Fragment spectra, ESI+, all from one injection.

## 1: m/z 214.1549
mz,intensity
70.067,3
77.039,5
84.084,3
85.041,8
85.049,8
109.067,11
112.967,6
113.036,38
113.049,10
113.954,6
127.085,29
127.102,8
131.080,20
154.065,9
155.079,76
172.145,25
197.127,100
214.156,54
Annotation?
Ion formula probably C10H20N3O2+. This spectrum alone may not be enough to confirm it. Eluted at 187 s.

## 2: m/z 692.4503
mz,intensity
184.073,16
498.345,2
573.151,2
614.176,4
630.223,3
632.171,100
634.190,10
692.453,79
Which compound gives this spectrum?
Ion formula probably C35H67NO10P+. This scan alone may not settle the call. Much of the strong signal is not assigned to this ion. Eluted at 191 s.

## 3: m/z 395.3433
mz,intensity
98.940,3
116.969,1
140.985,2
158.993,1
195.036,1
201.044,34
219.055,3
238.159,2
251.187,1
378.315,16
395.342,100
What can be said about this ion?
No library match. Candidate ion formulas, none certain: C27H43N2+ 0.89. Top candidate: [M+H]+ of C27H42N2. Assuming C27H43N2+: fragments: 378.315 C27H40N+, 238.159 C17H20N+. Eluted at 194 s.

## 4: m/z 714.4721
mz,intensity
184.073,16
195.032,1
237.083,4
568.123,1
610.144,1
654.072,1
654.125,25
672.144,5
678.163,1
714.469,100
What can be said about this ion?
Ion formula probably C38H69NO9P+. Eluted at 205 s.

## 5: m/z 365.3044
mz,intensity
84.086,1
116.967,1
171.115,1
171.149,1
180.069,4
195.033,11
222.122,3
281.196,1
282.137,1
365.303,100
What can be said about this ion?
Ion formula probably C21H42NaO3+. Another ion of the same compound would help confirm this. Eluted at 214 s.

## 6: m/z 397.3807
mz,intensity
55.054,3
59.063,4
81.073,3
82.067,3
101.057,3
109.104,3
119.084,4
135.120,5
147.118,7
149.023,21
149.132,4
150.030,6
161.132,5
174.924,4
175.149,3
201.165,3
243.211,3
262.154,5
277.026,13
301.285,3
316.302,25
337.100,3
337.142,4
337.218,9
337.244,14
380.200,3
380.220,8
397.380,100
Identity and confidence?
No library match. No formula scored well. Fragments with one fitting formula: 161.132 C12H17+, 149.132 C11H17+, 55.054 C4H7+. Eluted at 214 s.

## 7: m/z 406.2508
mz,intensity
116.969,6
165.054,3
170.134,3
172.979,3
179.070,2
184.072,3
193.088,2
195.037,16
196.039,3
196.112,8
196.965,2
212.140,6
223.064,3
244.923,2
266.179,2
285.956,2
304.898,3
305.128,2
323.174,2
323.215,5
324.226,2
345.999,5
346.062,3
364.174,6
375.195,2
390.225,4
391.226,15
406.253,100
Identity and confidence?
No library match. Candidate ion formulas, none certain: C23H37NO3P+ 0.08. Eluted at 218 s.

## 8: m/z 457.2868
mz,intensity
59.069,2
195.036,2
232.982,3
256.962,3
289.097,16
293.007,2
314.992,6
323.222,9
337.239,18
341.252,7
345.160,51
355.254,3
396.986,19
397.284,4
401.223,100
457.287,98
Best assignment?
Ion formula probably C28H42O3P+. This scan alone may not settle the call. Eluted at 226 s.

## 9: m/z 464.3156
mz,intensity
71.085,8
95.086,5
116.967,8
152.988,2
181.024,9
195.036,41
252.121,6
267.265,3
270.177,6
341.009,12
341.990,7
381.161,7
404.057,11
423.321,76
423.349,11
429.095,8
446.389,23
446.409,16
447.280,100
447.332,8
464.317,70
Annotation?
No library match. No formula scored well. Fragments with one fitting formula: 95.086 C7H11+, 71.085 C5H11+. Eluted at 227 s.

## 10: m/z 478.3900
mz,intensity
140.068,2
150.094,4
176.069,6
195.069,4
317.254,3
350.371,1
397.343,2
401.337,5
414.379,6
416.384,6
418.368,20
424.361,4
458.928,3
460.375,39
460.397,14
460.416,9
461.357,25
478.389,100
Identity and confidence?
Ion formula probably C29H52NO4+. Eluted at 230 s.

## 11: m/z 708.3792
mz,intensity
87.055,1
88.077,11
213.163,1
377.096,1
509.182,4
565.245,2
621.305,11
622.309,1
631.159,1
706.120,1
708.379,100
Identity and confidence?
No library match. No formula scored well. Fragments with one fitting formula: 88.077 C4H10NO+, 87.055 C3H7N2O+. Eluted at 285 s.

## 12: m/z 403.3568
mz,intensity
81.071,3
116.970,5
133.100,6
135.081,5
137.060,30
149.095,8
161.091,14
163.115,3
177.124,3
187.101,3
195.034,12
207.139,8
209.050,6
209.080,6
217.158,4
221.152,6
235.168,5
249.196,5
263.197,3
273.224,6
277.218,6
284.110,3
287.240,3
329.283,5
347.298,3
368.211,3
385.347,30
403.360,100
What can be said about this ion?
Fragment formulas: 385.347 C27H45O+, 329.283 C23H37O+, 277.218 C18H29O2+, 235.168 C15H23O2+, 207.139 C13H19O2+, 137.060 C8H9O2+. Composition C27H47O2+; not identified further. Eluted at 292 s.

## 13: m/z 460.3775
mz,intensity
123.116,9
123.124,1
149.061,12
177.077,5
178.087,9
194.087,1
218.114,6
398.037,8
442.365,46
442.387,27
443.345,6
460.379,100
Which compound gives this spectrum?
Ion formula probably C29H50NO3+. This scan alone may not settle the call. Eluted at 295 s.

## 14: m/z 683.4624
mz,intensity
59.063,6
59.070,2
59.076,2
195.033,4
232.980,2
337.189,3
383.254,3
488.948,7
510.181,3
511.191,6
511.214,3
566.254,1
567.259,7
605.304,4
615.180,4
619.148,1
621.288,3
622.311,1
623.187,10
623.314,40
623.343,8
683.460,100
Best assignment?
Ion formula probably C36H69NaO8P+. Another ion of the same compound would help confirm this. Eluted at 301 s.

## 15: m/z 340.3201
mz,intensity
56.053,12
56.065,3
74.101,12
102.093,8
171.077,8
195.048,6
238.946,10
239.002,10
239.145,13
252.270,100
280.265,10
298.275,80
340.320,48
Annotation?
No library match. Candidate ion formulas, none certain: C21H42NO2+ 0.46. Eluted at 311 s.

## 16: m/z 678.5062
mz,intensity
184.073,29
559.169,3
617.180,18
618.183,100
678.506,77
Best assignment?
Composition C36H73NO8P+; not identified further. Much of the strong signal is not assigned to this ion. Eluted at 315 s.

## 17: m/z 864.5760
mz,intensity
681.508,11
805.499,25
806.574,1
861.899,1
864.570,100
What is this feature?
Ion formula probably C46H84NNaO10P+. Class: Glycerophospholipids. Eluted at 318 s.

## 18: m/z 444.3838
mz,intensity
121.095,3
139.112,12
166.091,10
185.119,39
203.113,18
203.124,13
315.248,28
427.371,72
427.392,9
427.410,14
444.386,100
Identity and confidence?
Ion formula probably C29H50NO2+. Another ion of the same compound would help confirm this. Eluted at 341 s.

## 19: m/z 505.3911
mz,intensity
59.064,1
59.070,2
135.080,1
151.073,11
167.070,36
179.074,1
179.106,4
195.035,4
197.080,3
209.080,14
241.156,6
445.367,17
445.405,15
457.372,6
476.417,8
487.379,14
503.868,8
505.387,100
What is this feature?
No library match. Candidate ion formulas, none certain: C31H53O5+ 0.78. Assuming C31H53O5+: fragment formulas: 487.379 C31H51O4+, 445.367 C29H49O3+, 209.080 C11H13O4+, 167.070 C9H11O3+. Eluted at 342 s.

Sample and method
Source given for the study: Homo sapiens/Rattus norvegicus
Study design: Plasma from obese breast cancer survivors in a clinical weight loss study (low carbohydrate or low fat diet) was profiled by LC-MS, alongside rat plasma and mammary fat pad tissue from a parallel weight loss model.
Method: QTOF positive mode
Data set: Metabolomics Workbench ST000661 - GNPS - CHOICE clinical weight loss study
